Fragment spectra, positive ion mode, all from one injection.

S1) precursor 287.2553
63.9205 7
91.0550 30 C7H7+
93.0689 43 C7H9+
94.0721 9
95.0853 100 C7H11+
96.0883 9
97.0639 8 C6H9O+
97.1011 6 C7H13+
105.0695 6 C8H9+
107.0856 56 C8H11+
109.1007 66 C8H13+
111.0835 13
111.1107 6
115.0561 6
121.1011 68 C9H13+
122.1002 10
123.1158 24 C9H15+
124.1175 11
128.0558 5
133.0968 8
135.1170 37 C10H15+
136.1192 13
137.1310 14 C10H17+
141.0209 6
143.0891 6
145.1029 8
149.1280 28
151.1453 13
152.1518 10
163.1479 7
191.1779 9 C14H23+
200.1628 6
206.0093 5
207.2036 6
233.2234 11 C17H29+
269.2505 7
Call: Ion formula probably C17H35O3+. A better scan would help confirm this. Confidence 0.52. RT = 547 s

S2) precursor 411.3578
99.0541 7 C4H7N2O+
109.0992 6 C8H13+
119.0839 12 C9H11+
121.1028 7
123.1115 7
136.1188 6
140.0682 6
141.0867 6
143.0888 9
149.0943 100 C10H13O+
150.0995 14
151.1082 7 C5H15N2O3+
155.0709 9 C8H11O3+
157.0893 6
160.0886 8
161.0917 8 C6H13N2O3+
163.1089 8 C6H15N2O3+
173.0900 6 C7H13N2O3+
175.1091 57 C7H15N2O3+
189.0688 7
189.1255 59 C13H17O+
190.1277 12
196.0553 6
202.1267 10
203.1392 20 C9H19N2O3+
205.0998 6
217.1588 11 C15H21O+
221.1677 7
225.1615 7
253.1933 6 C14H25N2O2+
259.2045 6
269.1822 7 C14H25N2O3+
271.1577 7
285.2706 6
299.2274 8
411.3585 7 C24H47N2O3+ (precursor)
Call: Probably FA 18:1 amide of lysine, C24H46N2O3, as [M+H]+. Confidence 0.76. RT = 553 s

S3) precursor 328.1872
103.0535 37 C8H7+
131.0477 100 C9H7O+
132.0495 12
135.0425 4
152.1043 6
161.0571 31
162.0605 3
167.1262 6
Call: Ion formula probably C20H26NO3+. A better scan would help confirm this. Confidence 0.63. RT = 540 s

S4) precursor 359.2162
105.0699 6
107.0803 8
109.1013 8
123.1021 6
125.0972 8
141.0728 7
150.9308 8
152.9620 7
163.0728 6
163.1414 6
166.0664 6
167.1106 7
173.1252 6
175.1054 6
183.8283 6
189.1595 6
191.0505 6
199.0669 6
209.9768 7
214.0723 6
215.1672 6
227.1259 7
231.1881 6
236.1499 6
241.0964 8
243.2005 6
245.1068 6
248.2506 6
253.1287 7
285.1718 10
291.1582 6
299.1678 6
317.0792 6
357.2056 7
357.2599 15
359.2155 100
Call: Ion formula probably C20H32NaO4+. A better scan would help confirm this. RT = 549 s

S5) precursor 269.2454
44.9883 10
91.0536 31 C7H7+
93.0693 44 C7H9+
95.0843 83 C7H11+
96.0882 19
97.0682 23
97.1019 16 C7H13+
101.0598 14 C5H9O2+
105.0680 32 C8H9+
107.0853 83 C8H11+
109.1011 60 C8H13+
111.0784 9 C7H11O+
112.0779 10
121.1001 74 C9H13+
125.0172 11
125.0957 14 C8H13O+
126.0372 14
134.9320 9
135.1159 100 C10H15+
136.1198 11
137.1319 12 C10H17+
147.1122 12
148.1162 9
149.1320 32
151.1479 13 C11H19+
152.1503 13
165.0894 10
183.0718 9
189.0365 9
193.1968 18 C14H25+
205.1968 15 C15H25+
223.1532 12
233.2271 24 C17H29+
238.1456 9
251.2358 12 C17H31O+
269.2441 11 C17H33O2+ (precursor)
Call: Ion formula probably C17H33O2+. Confidence 0.83. RT = 547 s

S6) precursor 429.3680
91.0568 4
105.0685 6 C8H9+
114.0899 4
121.0998 8 C9H13+
133.0990 6 C10H13+
135.0749 6
145.0590 8
147.1107 7
149.0946 100 C10H13O+
150.0961 12
159.1155 5 C12H15+
161.0967 6 C11H13O+
173.0986 5
173.1336 4 C13H17+
174.0978 7
175.1084 11
176.1109 5
185.1286 4
189.1264 61 C13H17O+
190.1289 13
191.1759 5
195.1197 4
201.1613 7 C15H21+
203.1377 11
241.1927 5 C18H25+
261.1282 4
265.2332 4
267.1791 5
283.2437 4
287.1912 6
367.3284 4
374.2178 4
395.2848 5
413.2853 5
427.2405 7
427.2841 5
Call: Ion formula probably C29H49O2+. A better scan would help confirm this. Confidence 0.80. RT = 554 s

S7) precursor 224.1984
86.0643 7
91.0525 6 C7H7+
95.0485 7 C6H7O+
97.0996 7 C7H13+
98.0577 11
98.0991 7
98.9778 13
99.9783 7
100.1135 6 C6H14N+
105.0666 7
107.0839 18 C8H11+
108.0967 7
109.0634 13 C7H9O+
109.1012 18 C8H13+
110.0589 14 C6H8NO+
112.0742 7 C6H10NO+
121.0990 7 C9H13+
123.1149 10 C9H15+
126.0550 9
126.1239 8
130.9672 7
140.1097 11
142.1182 7
149.0223 7
150.1256 10 C10H16N+
151.1110 18 C10H15O+
153.1013 11
154.1214 10 C9H16NO+
166.1330 7
167.1174 7
168.1367 56 C10H18NO+
169.1356 6
176.9514 7
182.1548 14 C11H20NO+
182.1907 7 C12H24N+
224.1993 100 C14H26NO+ (precursor)
Call: Probably FA 10:2 amide of isobutylamine, C14H25NO, as [M+H]+. A better scan would help confirm this. Confidence 0.70. RT = 531 s

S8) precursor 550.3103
93.9063 8
107.0850 13 C8H11+
119.0865 11 C9H11+
135.1197 10
137.1390 8
147.0898 8
149.1308 13
155.0702 12 C8H11O3+
166.0869 12 C9H12NO2+
180.0993 11
199.1545 9
208.0658 8
217.1896 9
247.9594 8
249.1797 12 C14H26NaO2+
259.1726 10
285.1940 11
292.0898 9
300.1851 14
310.1237 8 C13H21NNaO6+
310.2287 8
317.1819 8
360.1432 8
394.7020 9
413.2062 10 C28H29O3+
426.2701 8
455.4135 8
494.3231 9
510.3264 11
531.3790 8
532.2977 27 C31H43NNaO5+
533.3048 11
535.2842 8
547.3519 17
548.3581 10
550.3081 100 C31H45NNaO6+ (precursor)
Call: Ion C31H45NNaO6+, likely [M+Na]+ of C31H45NO6; structure open. Likely class: Steroids and steroid derivatives. A better scan would help confirm this. Confidence 0.82. RT = 530 s.
Chance of each structure for C31H45NO6 [M+Na]+: CC(CCC(=O)Nc1ccc(O)c(C(=O)O)c1)C1CCC2C3CCC4CC(O)CCC4(C)C3CC(O)C12C (in silico) (12%); CC(CCC(=O)Nc1ccc(O)c(C(=O)O)c1)C1CCC2C3C(O)CC4CC(O)CCC4(C)C3CCC12C (4%); none of these (84%)

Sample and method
Organism or sample type: Homo sapiens
Acquired on: maXis
Study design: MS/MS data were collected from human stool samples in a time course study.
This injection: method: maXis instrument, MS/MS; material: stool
Dataset: Human Stool Study from Human Stool
